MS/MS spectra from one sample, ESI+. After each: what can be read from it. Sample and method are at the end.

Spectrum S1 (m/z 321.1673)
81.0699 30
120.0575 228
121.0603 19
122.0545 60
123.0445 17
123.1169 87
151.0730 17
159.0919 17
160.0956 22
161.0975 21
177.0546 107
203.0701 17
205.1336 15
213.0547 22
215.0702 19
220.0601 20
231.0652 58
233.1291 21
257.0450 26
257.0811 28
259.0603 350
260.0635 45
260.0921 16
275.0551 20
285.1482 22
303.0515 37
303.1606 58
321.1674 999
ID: Ion formula probably C16H26NaO5+. A better scan would help confirm this. Eluted at 3.2 min.

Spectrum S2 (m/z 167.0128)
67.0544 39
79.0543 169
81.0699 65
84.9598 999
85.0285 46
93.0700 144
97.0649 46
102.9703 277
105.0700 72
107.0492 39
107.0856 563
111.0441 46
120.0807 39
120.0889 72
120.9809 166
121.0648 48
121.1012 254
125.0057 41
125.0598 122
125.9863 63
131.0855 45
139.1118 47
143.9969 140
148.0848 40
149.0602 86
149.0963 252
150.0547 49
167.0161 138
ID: Reads as inorganic or metal-containing ion. A better scan would help confirm this. (p = 0.78). Eluted at 3.3 min.

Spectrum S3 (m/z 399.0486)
263.0588 10
299.1003 13
303.0293 27 C12H13Cl2N2O3+ loss of C3H5NaO2
339.0273 341 C13H14Cl2N2NaO3+ loss of C2H4O2
340.0303 32
399.0484 999 C15H18Cl2N2NaO5+ precursor
ID: Likely formula C15H18Cl2N2O5 ([M+Na]+, ion C15H18Cl2N2NaO5+). This ion alone may not settle the call. (p = 0.76). Eluted at 3.3 min.

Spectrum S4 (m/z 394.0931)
120.0808 40 C8H10N+
130.0652 56 C9H8N+
148.0759 42 C9H10NO+
178.0419 56 C10H9ClN+
231.0654 91 C7H17Cl2N2O2+
247.0605 42 C7H17Cl2N2O3+
257.0244 170 C11H11Cl2N2O+
259.0604 68 C8H17Cl2N2O3+
262.1304 31
263.0587 122 C13H12ClN2O2+
275.0553 34
281.0245 34
299.0350 999 C13H13Cl2N2O2+ loss of C2H9NO3
300.0381 95
ID: Likely formula C15H18Cl2N2O5 ([M+NH4]+, ion C15H22Cl2N3O5+). (p = 0.80). Eluted at 3.3 min.
Ranked candidates for C15H18Cl2N2O5 [M+NH4]+: CC(=O)Nc1ccc(C(O)C(COC(C)=O)NC(=O)C(Cl)Cl)cc1 (in silico), p=0.20; other, p=0.80

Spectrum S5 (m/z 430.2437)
81.0699 67 C6H9+
84.0808 56 C5H10N+ tetrahydropyridinium (piperidine type)
99.0441 32
102.0914 64 C5H12NO+
115.0390 99 C5H7O3+ (*C(=O)CCC(=O)OC)
123.1169 253 C9H15+
159.0652 201 C7H11O4+ (*CCOC(=O)CCC(=O)OC)
176.0918 47 C7H14NO4+
216.1231 999 C10H18NO4+
217.1265 65
242.1387 41 C12H20NO4+
430.2434 405 C21H36NO8+ precursor
ID: Likely COC(=O)CCC(=O)OCCN1C(C)(C)CC(OC(=O)CCC(=O)OC)CC1(C)C (C21H35NO8, [M+H]+). Class: Carboxylic acids and derivatives. (p = 0.78). Eluted at 3.3 min.
Ranked candidates for C21H35NO8 [M+H]+: COC(=O)CCC(=O)OCCN1C(C)(C)CC(OC(=O)CCC(=O)OC)CC1(C)C, p=0.78; other, p=0.22

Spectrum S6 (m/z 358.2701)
86.0964 999 C5H12N+
87.0998 33
123.1168 47 C9H15+
143.0943 41
199.1806 507 C11H23N2O+
200.1841 38
202.1074 41 C9H16NO4+
216.1230 41 C10H18NO4+
227.1755 224 C12H23N2O2+
245.1861 66 C12H25N2O3+
250.1542 30
299.0343 45
340.0570 39
ID: Likely formula C18H35N3O4 ([M+H]+, ion C18H36N3O4+). (p = 0.96). Eluted at 3.3 min.
Ranked candidates for C18H35N3O4 [M+H]+: Leu-leu-leu, CC(C)CC(N)C(=O)NC(CC(C)C)C(=O)NC(CC(C)C)C(=O)O, p=0.15; Ile-Ile-Ile, CCC(C)C(N)C(=O)NC(C(=O)NC(C(=O)O)C(C)CC)C(C)CC, p=0.04; other, p=0.81

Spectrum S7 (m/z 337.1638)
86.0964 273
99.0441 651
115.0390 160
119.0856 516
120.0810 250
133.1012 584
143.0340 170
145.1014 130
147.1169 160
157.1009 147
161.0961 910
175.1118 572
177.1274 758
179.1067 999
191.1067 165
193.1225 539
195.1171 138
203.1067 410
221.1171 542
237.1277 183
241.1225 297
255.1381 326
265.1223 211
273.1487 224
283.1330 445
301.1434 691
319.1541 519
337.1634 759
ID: Neutral losses: H2O to 319.1541, 2 H2O to 301.1434, 3 H2O to 283.1330, C6H10O5 to 175.1118. Fragments with one fitting formula: 157.1009 C12H13+, 147.1169 C11H15+, 145.1014 C11H13+, 143.0340 C6H7O4+, 133.1012 C10H13+, 120.0810 C8H10N+, 119.0856 C9H11+, 115.0390 C5H7O3+, 99.0441 C5H7O2+, 86.0964 C5H12N+. Often a marker: 120.0810 (phenylalanine immonium), 86.0964 (leucine or isoleucine immonium); isomers are possible. Eluted at 3.3 min.

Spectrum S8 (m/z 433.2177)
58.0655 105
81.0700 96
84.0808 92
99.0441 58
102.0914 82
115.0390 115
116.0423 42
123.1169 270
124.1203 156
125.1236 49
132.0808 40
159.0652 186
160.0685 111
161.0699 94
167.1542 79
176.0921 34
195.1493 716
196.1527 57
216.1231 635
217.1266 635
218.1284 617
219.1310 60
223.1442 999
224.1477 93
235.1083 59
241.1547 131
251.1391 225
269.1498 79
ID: Fragments with one fitting formula: 167.1542 C10H19N2+, 159.0652 C7H11O4+, 123.1169 C9H15+, 115.0390 C5H7O3+, 102.0914 C5H12NO+, 99.0441 C5H7O2+, 84.0808 C5H10N+, 81.0700 C6H9+, 58.0655 C3H8N+. Eluted at 3.4 min.

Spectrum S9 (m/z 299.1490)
69.0336 689 C4H5O+
81.0700 124 C6H9+
83.0492 217 C5H7O+
84.0809 70
85.0285 187 C4H5O2+
87.0441 79 C4H7O2+
99.0441 97 C5H7O2+
103.0391 88 C4H7O3+
107.0856 351 C8H11+
111.0441 227 C6H7O2+
116.1070 136
119.0855 59 C9H11+
123.1169 249 C9H15+
129.0547 468 C6H9O3+
135.0805 921 C9H11O+
143.0942 97
146.0603 124
147.0651 241 C6H11O4+
158.0247 999
164.0705 125
165.0758 207 C6H13O5+
200.1459 82
202.1077 123
216.1230 107
257.0782 177
258.0817 69
259.0584 222
267.1136 117
ID: Likely formula C15H22O6 ([M+H]+, ion C15H23O6+). (p = 0.80). Eluted at 3.4 min.
Ranked candidates for C15H22O6 [M+H]+: Cc1ccc(C2OC(CO)C(O)C(C(O)CO)O2)cc1C, p=0.20; Cc1ccc(C2OCC(O)C(C(O)C(O)CO)O2)cc1C, p=0.05; other, p=0.75

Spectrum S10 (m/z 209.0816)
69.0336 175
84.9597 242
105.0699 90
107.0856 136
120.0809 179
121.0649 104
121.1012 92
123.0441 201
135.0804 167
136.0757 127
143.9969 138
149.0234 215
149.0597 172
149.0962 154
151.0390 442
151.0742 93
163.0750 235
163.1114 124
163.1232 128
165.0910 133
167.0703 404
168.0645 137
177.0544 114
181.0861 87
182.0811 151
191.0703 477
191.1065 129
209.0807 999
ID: Neutral losses: H2O to 191.0703, C2H2O to 167.0703, CH2O2 to 163.0750, C2H4O2 to 149.0597. Fragments with one fitting formula: 149.0962 C10H13O+, 135.0804 C9H11O+, 123.0441 C7H7O2+, 121.1012 C9H13+, 121.0649 C8H9O+, 107.0856 C8H11+, 105.0699 C8H9+, 69.0336 C4H5O+. Eluted at 3.4 min.

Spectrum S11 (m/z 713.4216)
81.0699 85 C6H9+
84.0808 225 C5H10N+
99.0440 36
102.0914 69 C5H12NO+
115.0389 77 C5H7O3+
123.1168 252 C9H15+
159.0652 213 C7H11O4+
166.1590 61 C11H20N+
202.1075 57 C9H16NO4+
216.1230 999 C10H18NO4+
217.1265 59
242.1386 60 C12H20NO4+
285.1808 50 C14H25N2O4+
298.2012 234 C16H28NO4+
499.3015 81 C25H43N2O8+
713.4208 272 C36H61N2O12+ precursor
ID: Ion formula probably C36H61N2O12+. (p = 0.67). Eluted at 3.4 min.

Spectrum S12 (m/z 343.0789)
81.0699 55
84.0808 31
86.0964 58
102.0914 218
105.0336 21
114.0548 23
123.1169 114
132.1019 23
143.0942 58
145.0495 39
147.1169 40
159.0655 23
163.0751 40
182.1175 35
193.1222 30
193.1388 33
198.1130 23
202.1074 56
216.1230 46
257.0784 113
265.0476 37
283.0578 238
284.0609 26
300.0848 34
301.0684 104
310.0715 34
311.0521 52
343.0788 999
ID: Candidate ion formulas, none certain: C14H19N2O4S2+ (score 0.08, explains 85%). Neutral losses: CH4O to 311.0521, C2H2O to 301.0684, C2H4O2 to 283.0578, C3H2O3 to 257.0784. Fragments with one fitting formula: 159.0655 C7H11O4+, 145.0495 C6H9O4+, 132.1019 C6H14NO2+, 123.1169 C9H15+, 114.0548 C5H8NO2+, 102.0914 C5H12NO+, 86.0964 C5H12N+, 84.0808 C5H10N+, 81.0699 C6H9+. Often a marker: 86.0964 (leucine or isoleucine immonium); isomers are possible. Eluted at 3.4 min.

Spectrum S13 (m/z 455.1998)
165.0885 8
187.0579 15 C6H12NaO5+
195.0990 11 C9H16NaO3+
205.0684 7
217.0860 13 C13H13O3+
229.1313 8
263.1365 13 C12H20N2NaO3+
287.0706 27
291.1309 12 C13H20N2NaO4+
315.0655 27
316.0711 15
330.1173 9
413.2667 10
427.2049 229 C18H32N2NaO8+ loss of CO
428.2081 30
455.1997 999 C19H32N2NaO9+ precursor
ID: Ion formula probably C19H32N2NaO9+. (p = 0.51). Eluted at 3.4 min.

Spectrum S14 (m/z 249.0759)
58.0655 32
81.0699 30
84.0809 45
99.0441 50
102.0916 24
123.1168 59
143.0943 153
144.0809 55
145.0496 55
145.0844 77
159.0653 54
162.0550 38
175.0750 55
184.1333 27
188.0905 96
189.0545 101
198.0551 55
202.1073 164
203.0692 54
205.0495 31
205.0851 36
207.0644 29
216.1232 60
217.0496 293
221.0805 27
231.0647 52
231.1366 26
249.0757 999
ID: Neutral losses: H2O to 231.0647, CH4O to 217.0496, C2H4O2 to 189.0545, C2H2O3 to 175.0750. Fragments with one fitting formula: 144.0809 C10H10N+, 102.0916 C5H12NO+, 99.0441 C5H7O2+, 84.0809 C5H10N+, 81.0699 C6H9+, 58.0655 C3H8N+. Often a marker: 84.0809 (lysine or pipecolate immonium); isomers are possible. Eluted at 3.5 min.

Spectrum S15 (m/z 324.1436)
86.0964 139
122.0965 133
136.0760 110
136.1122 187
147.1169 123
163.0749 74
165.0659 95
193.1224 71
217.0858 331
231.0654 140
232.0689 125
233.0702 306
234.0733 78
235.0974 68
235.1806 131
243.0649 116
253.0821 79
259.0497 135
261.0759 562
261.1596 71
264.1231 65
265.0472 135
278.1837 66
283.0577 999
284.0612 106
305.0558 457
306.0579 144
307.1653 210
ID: Reads as metal adduct ion. (p = 0.55). Eluted at 3.5 min.

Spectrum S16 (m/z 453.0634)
100.1121 338
122.0546 156
146.1176 351
195.0991 166
257.0808 421 C15H13O4+
261.0753 103
275.0919 182
289.1769 190
297.6805 357
298.1814 166
299.0702 641 C20H11O3+
312.0780 123 C21H12O3+•
313.0854 256 C21H13O3+
314.0394 306
315.0683 177
316.0724 309 C20H12O4+•
317.0804 238 C20H13O4+
326.0395 175
340.0728 395 C22H12O4+•
341.0782 137
342.0344 563
343.0400 195
386.0784 999 C23H14O6+•
387.0823 167
404.0892 224 C23H16O7+•
417.0427 317 C23H13O6S+ loss of 2 H2O
435.0536 384 C23H15O7S+ loss of H2O
453.0657 279 C23H17O8S+ precursor
ID: Likely formula C23H16O8S ([M+H]+, ion C23H17O8S+). A better scan would help confirm this. (p = 0.70). Eluted at 3.5 min.

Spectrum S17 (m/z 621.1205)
257.0785 446 C13H14NaO4+
258.0819 35
283.0577 173 C14H12NaO5+
299.0526 83 C14H12NaO6+
301.0682 999 C14H14NaO6+
302.0717 90
343.0423 127 C15H12NaO8+
ID: Ion formula probably C29H26NaO14+. This ion alone may not settle the call. (p = 0.72). Eluted at 3.5 min.

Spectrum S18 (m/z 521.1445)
187.0754 54 C12H11O2+
203.0703 34
215.0703 122 C13H11O3+
217.0860 253 C13H13O3+
231.0651 79 C13H11O4+
233.0808 72 C13H13O4+
243.0653 999 C14H11O4+
244.0694 84
245.0809 159 C14H13O4+
259.0602 119 C14H11O5+
261.0758 486 C14H13O5+
262.0793 39
457.1278 40
459.1452 32
485.1232 113 C28H21O8+ loss of 2 H2O
503.1340 101 C28H23O9+ loss of H2O
521.1450 40 C28H25O10+ precursor
ID: Ion formula probably C28H25O10+. (p = 0.81). Eluted at 3.5 min.

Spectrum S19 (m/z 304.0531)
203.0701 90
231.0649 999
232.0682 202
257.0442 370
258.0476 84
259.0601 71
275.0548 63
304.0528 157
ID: Ion formula probably C15H11O7+. The selected precursor is its M+1 isotope peak. (p = 0.75). Eluted at 3.5 min.

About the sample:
Source: Alternaria
Acquired on: Q Exactive
Study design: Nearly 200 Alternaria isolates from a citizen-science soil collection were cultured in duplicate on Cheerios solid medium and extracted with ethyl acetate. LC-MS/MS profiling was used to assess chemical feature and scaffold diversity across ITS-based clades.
Time: 3 weeks
Material: fungal culture extract
Method: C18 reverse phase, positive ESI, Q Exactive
Extract: ethyl acetate
Data set: Chemical and Genetic Fungal Diversity
Accession: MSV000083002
